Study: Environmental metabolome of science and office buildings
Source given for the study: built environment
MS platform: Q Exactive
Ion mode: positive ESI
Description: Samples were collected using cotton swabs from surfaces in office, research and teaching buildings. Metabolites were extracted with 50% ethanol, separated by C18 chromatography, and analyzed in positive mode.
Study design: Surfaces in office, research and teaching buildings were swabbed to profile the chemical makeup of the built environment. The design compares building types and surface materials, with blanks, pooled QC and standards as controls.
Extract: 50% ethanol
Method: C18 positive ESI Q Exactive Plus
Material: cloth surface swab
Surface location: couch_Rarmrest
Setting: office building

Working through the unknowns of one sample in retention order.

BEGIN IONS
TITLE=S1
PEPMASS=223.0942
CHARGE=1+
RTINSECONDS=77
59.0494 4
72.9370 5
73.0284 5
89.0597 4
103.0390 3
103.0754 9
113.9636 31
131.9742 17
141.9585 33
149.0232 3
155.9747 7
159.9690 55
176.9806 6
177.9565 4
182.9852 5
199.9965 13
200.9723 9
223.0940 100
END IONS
Tentative composition C10H16NaO4+. The call may need more than this one scan. Some main peaks are unassigned, so the spectrum may be mixed.

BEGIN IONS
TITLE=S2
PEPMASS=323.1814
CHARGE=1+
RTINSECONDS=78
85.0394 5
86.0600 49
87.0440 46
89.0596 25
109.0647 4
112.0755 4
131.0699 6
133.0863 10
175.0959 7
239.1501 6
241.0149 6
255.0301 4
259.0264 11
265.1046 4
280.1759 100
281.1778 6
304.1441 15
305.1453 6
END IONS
Neutral losses: HNCO to 280.1759. Low-mass fragments fit 133.0863 C6H13O3+, 131.0699 C6H11O3+, 89.0596 C4H9O2+, 87.0440 C4H7O2+, 86.0600 C4H8NO+, 85.0394 C3H5N2O+. Candidate ion formulas, none certain: C13H27N2O7+ (score 0.19, explains 66%).

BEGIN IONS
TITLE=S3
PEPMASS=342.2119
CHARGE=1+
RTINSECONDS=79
87.0441 14 C4H7O2+
89.0596 42 C4H9O2+
103.0389 68 C4H7O3+
105.0335 47 C7H5O+
131.0702 16 C6H11O3+
133.0859 29 C6H13O3+
147.0652 15 C6H11O4+
163.0753 84 C10H11O2+
175.0962 9 C8H15O4+
177.1118 19 C8H17O4+
181.0495 71 C9H9O4+
191.0915 14
251.1478 9 C11H23O6+ loss of C3H9NO2
269.1592 17 C11H25O7+ loss of C3H7NO
279.1441 18 C12H23O7+ loss of C2H9NO
297.1541 100 C12H25O8+ loss of C2H7N
298.1570 9
342.2137 15 precursor
END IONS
C14H32NO8+; most likely C14H28O8 as [M+NH4]+. No structure assigned. Estimated probability 0.88.
Ranked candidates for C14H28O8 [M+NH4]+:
- CCOC(=O)COCCOCCOCCOCCOCCO: 0.12
- other: 0.88

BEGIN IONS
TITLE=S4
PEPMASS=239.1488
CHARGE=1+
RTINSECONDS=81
59.0494 15 C3H7O+
89.0596 100 C4H9O2+ (*CCOCCO)
95.0492 7 C6H7O+
95.0855 7 C7H11+
99.0441 9 C5H7O2+
103.0389 7 C4H7O3+
103.0753 28 C5H11O2+
105.0335 25 C7H5O+
133.0858 50 C6H13O3+ (*CCOCCOCCO)
163.0753 21
165.1122 6 C7H17O4+ (*COCCOCCOCCO)
177.1123 7 C8H17O4+ (*CCOCCOCCOCCO)
179.1061 8
193.0853 7
195.1227 18 C8H19O5+ loss of C2H4O
221.0786 6
221.1167 9
239.1482 12 precursor
END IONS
[M+H]+ of C10H22O6, probably pentaethylene glycol, OCCOCCOCCOCCOCCO. Estimated probability 0.76.
Ranked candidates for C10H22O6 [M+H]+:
- pentaethylene glycol, OCCOCCOCCOCCOCCO: 0.76
- other: 0.24

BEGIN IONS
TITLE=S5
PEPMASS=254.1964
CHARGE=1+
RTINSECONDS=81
67.0543 19 C5H7+
81.0698 27 C6H9+
83.0855 23 C6H11+
87.0440 30 C4H7O2+
89.0596 99 C4H9O2+
95.0854 32 C7H11+
109.0646 18 C7H9O+
109.1012 18 C8H13+
133.0860 30 C6H13O3+
136.0757 63
177.0912 18
183.0651 27
185.0806 34
194.1149 51
202.0490 31
208.0966 46
209.1379 20 C9H21O5+ loss of C2H7N
211.0544 100
END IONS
C11H28NO5+; most likely C11H24O5 as [M+NH4]+. No structure assigned. A better scan would help confirm this. Estimated probability 0.72.

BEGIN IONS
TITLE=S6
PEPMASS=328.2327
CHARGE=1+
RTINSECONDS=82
89.0597 64 C4H9O2+
103.0388 3
133.0859 49 C6H13O3+
177.1121 19 C8H17O4+
195.1228 4
239.1489 6 C10H23O6+ loss of C4H11NO
283.1749 100 C12H27O7+ loss of C2H7N
284.1784 8
328.2328 11 precursor
END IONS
[M+NH4]+ of C14H30O7; best candidate, uncertain: CCOCCOCCOCCOCCOCCOCCO. Likely class: Organooxygen compounds. Estimated probability 0.63.
Ranked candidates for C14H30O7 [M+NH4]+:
- CCOCCOCCOCCOCCOCCOCCO: 0.63
- other: 0.37

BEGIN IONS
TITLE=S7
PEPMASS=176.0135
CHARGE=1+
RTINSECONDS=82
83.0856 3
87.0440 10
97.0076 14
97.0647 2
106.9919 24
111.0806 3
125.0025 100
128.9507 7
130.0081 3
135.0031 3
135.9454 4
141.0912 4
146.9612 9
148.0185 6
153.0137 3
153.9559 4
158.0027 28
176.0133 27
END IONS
Neutral losses: H2O to 158.0027.

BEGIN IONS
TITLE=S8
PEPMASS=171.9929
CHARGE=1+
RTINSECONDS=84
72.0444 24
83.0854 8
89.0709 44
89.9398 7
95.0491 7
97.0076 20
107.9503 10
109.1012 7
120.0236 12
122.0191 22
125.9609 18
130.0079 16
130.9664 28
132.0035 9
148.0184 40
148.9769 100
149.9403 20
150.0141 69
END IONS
Likely iron adduct ion: FeC4H8N2O2+. A better scan would help confirm this. Estimated probability 0.92.
